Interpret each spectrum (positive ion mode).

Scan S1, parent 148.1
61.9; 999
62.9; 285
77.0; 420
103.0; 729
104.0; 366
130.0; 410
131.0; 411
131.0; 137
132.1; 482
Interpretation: Reads as inorganic or metal-containing ion. This scan alone may not settle the call. Confidence 0.77. Retention 12.8 min.

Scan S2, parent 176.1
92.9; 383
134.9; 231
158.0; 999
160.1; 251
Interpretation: Reads as inorganic or metal-containing ion. This scan alone may not settle the call. Confidence 0.78. Retention 12.8 min.

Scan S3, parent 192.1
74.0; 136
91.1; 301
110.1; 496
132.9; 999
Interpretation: Reads as inorganic or metal-containing ion. This scan alone may not settle the call. Confidence 0.78. Retention 12.8 min.

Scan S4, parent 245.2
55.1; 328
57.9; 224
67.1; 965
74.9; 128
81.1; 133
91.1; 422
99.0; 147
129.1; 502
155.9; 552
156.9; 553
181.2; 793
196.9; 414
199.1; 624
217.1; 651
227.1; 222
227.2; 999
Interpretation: Reads as inorganic or metal-containing ion. This scan alone may not settle the call. Confidence 0.78. Retention 12.8 min.

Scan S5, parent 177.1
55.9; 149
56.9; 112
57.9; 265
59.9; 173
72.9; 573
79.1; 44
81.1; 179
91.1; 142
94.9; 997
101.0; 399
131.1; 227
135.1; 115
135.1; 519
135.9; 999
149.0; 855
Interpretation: Reads as inorganic or metal-containing ion. This scan alone may not settle the call. Confidence 0.78. Retention 12.8 min.

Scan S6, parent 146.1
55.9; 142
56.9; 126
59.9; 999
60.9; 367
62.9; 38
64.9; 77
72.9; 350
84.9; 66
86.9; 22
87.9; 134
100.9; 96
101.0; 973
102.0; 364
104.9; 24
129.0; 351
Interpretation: Reads as inorganic or metal-containing ion. This scan alone may not settle the call. Confidence 0.78. Retention 12.8 min.

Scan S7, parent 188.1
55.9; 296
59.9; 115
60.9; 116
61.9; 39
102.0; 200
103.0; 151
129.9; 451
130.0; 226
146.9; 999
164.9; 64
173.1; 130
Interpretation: Reads as inorganic or metal-containing ion. This scan alone may not settle the call. Confidence 0.78. Retention 12.8 min.

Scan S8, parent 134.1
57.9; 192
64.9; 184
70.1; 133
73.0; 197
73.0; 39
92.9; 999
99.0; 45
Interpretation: Reads as inorganic or metal-containing ion. This scan alone may not settle the call. Confidence 0.78. Retention 12.8 min.

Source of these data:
Instrument: ABI Sciex 5600 TripleTOF
Run type: standard
Sample: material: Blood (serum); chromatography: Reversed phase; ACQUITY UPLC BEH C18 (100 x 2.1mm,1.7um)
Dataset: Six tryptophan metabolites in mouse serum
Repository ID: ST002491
